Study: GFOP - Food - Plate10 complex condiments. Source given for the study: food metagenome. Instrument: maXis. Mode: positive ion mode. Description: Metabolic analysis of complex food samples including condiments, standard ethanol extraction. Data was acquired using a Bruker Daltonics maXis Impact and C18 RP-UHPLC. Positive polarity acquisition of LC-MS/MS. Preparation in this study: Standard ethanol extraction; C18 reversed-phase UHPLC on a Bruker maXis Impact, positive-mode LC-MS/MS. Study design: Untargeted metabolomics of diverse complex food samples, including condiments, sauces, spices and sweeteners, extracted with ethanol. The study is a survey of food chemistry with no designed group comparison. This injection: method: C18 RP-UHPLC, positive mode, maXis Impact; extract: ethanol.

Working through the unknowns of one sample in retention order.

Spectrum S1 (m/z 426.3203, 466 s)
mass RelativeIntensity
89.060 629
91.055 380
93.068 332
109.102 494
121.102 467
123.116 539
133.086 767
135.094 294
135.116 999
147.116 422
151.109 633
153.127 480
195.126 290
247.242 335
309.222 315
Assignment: Assigned ions: 153.127 C10H17O+, 123.116 C9H15+, 121.102 C9H13+. Best ion formula, uncertain: C24H44NO5+.

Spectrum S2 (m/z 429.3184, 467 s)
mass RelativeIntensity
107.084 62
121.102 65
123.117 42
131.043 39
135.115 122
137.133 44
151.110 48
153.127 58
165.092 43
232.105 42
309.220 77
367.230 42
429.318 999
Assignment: Tentatively Laureth-5, CCCCCCCCCCCCOCCOCCOCCOCCOCCO or a related isomer (C22H46O6, [M+Na]+). Another ion of the same compound would help confirm this.

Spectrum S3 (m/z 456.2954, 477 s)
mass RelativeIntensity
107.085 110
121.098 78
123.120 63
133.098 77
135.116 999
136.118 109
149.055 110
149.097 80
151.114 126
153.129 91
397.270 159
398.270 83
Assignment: Small ions: 107.085 C8H11+. No formula scored well. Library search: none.

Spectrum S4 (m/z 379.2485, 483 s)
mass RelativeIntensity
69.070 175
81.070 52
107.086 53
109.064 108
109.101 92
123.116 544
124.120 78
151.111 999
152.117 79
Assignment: Fragments: 151.111 C10H15O+, 123.116 C9H15+, 109.101 C8H13+, 109.064 C7H9O+, 107.086 C8H11+, 69.070 C5H9+. Best ion formula, uncertain: C22H35O5+.

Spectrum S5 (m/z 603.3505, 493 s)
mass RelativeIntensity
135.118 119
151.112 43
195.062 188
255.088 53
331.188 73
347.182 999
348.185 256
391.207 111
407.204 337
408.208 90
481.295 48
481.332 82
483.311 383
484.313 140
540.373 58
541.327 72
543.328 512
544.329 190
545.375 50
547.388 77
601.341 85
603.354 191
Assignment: Losses from the precursor: C2H4O2 to 543.328. Main product ions: 483.311 C30H43O5+, 347.182 C18H28NaO5+. Ion C32H52NaO9+, likely [M+Na]+ of C32H52O9; structure open.

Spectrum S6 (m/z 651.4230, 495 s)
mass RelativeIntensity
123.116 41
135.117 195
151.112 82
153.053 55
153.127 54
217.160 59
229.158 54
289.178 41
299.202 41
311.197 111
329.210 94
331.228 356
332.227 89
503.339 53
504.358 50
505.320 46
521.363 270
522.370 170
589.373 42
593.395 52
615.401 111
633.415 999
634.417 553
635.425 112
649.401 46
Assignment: Losses from the precursor: 2 H2O to 615.401. Small ions: 153.127 C10H17O+, 151.112 C10H15O+. No formula scored well. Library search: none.

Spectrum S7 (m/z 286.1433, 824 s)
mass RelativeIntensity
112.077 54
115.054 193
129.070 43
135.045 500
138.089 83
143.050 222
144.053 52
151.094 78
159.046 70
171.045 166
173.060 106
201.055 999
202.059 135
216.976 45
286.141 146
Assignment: The ion is C17H20NO3+. A better scan would help confirm this.
